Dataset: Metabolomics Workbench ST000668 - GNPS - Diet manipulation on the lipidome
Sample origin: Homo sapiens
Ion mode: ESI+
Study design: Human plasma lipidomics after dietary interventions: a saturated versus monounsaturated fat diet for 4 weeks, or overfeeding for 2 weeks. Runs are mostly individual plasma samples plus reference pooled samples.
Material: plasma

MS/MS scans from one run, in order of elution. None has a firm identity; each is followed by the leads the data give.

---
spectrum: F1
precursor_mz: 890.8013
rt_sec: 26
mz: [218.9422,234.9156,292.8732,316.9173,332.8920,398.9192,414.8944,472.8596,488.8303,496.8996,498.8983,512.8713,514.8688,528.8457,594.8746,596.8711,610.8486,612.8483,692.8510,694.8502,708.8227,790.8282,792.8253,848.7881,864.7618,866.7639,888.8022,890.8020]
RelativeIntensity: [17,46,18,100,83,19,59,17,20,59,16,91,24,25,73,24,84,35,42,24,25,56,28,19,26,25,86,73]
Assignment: Mass differences fit C2H2O to 848.7881, H3PO4 to 792.8253. No confident formula. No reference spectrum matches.

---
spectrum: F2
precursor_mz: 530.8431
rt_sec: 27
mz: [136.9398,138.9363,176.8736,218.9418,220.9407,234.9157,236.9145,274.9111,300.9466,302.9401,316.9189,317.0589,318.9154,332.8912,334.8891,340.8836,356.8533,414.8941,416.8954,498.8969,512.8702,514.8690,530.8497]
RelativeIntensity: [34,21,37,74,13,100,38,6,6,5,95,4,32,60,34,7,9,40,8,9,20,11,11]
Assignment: Likely inorganic or metal-containing ion.

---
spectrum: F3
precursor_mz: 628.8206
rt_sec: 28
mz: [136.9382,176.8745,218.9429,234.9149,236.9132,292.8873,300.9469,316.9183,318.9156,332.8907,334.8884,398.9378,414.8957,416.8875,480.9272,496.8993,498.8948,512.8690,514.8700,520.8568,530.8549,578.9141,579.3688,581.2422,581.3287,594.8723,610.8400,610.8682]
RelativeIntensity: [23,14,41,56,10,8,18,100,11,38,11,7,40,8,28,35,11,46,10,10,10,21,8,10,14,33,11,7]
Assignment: Likely inorganic or metal-containing ion.

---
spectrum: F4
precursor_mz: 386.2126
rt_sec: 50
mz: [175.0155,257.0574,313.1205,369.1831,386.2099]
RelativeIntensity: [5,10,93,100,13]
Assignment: Ranked ion formulas (unconfirmed): C26H28NO2+ 0.26. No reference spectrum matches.

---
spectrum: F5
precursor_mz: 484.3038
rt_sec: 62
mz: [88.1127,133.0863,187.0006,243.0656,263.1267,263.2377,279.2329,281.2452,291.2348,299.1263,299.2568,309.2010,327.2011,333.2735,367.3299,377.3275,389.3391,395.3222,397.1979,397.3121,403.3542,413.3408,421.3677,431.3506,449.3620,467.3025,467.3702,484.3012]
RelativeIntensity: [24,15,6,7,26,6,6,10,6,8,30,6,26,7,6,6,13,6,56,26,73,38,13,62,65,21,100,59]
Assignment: Fragments with one fitting formula: 133.0863 C6H13O3+, 88.1127 C5H14N+. No confident formula. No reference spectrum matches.

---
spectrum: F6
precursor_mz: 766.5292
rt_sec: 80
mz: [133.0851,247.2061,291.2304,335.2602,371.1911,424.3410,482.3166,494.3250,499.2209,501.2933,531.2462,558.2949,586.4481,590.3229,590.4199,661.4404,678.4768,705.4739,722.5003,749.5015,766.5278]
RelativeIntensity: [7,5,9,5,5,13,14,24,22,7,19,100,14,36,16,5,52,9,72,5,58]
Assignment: Ion formula probably C39H76NO13+. This spectrum alone may not be enough to confirm it.

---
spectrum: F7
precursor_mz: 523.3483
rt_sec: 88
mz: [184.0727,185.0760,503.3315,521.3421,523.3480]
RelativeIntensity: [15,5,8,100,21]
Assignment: Ion formula probably C25H52N2O7P+. Much of the strong signal is not assigned to this ion.

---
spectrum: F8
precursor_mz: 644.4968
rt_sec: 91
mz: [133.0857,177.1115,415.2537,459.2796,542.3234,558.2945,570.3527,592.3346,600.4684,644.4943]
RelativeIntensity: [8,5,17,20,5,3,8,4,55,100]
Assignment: Ion formula probably C32H70NO11+. This scan alone may not settle the call.

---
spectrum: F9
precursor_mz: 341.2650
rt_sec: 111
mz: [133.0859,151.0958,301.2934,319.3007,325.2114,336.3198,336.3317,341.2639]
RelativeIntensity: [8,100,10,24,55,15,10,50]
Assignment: Ion formula probably C18H38NaO4+. Another ion of the same compound would help confirm this.

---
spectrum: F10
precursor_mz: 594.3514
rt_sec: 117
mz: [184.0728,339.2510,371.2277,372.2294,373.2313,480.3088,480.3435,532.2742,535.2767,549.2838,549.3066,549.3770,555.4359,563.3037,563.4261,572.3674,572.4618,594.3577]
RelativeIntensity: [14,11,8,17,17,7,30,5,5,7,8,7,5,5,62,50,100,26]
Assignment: Ion formula probably C30H54NNaO7P+. Another ion of the same compound would help confirm this. Much of the strong signal is not assigned to this ion.

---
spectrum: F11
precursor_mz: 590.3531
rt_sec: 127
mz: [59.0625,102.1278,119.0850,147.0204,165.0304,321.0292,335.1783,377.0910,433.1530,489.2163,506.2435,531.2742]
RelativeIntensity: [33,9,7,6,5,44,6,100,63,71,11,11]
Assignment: Fragments with one fitting formula: 119.0850 C9H11+, 102.1278 C6H16N+. No confident formula. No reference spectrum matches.

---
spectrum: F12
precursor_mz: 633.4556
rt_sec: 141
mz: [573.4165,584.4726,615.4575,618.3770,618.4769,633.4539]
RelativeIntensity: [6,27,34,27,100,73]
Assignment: Ion formula probably C32H66NaO10+. Another ion of the same compound would help confirm this. Much of the strong signal is not assigned to this ion.

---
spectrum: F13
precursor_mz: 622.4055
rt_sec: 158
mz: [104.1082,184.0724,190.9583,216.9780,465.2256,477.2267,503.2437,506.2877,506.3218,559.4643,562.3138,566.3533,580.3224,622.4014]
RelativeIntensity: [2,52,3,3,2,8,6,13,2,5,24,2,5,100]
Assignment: Likely formula C31H60NO9P ([M+H]+, ion C31H61NO9P+).
Assigned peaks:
- m/z 184.0724 C5H15NO4P+
- m/z 190.9583 CH4O9P+
- m/z 465.2256 C21H38O9P+ (C10H23N lost)
- m/z 506.2877 C24H45NO8P+ (C7H16O lost)
- m/z 506.3218 C25H49NO7P+ (C6H12O2 lost)
- m/z 622.4014 precursor

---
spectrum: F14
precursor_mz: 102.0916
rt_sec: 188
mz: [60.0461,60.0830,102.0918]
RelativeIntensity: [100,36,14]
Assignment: Ion formula probably C5H12NO+. Much of the strong signal is not assigned to this ion.

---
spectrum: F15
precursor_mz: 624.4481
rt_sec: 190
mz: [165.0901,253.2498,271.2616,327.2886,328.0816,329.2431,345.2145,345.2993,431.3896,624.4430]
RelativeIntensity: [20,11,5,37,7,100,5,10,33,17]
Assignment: Ion formula probably C35H62NO8+. This scan alone may not settle the call. Much of the strong signal is not assigned to this ion.

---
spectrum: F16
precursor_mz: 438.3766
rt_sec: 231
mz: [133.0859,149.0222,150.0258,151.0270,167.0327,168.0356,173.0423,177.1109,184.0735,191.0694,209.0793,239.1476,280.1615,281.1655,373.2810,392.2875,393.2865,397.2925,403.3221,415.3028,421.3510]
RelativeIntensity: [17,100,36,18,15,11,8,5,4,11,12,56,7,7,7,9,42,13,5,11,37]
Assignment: Mass differences fit NH3 to 421.3510. Fragments with one fitting formula: 133.0859 C6H13O3+. Commonly read as 133.0859 (polyethylene glycol unit), though other structures fit. No confident formula. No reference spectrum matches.

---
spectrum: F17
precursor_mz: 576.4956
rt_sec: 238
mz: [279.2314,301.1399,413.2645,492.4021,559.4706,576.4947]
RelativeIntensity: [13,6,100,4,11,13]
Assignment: Ion formula probably C36H66NO4+. Much of the strong signal is not assigned to this ion.

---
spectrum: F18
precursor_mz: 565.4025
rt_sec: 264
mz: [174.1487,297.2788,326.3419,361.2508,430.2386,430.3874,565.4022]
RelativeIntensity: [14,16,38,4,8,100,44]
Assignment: Ranked ion formulas (unconfirmed): C32H57N2O4S+ 0.09. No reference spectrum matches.

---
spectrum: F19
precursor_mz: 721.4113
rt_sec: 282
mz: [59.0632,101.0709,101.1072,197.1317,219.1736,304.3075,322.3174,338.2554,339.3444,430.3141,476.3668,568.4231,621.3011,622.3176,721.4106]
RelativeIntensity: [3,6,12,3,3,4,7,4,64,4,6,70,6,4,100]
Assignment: Fragments with one fitting formula: 101.1072 C5H13N2+, 101.0709 C4H9N2O+. No confident formula. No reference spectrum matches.
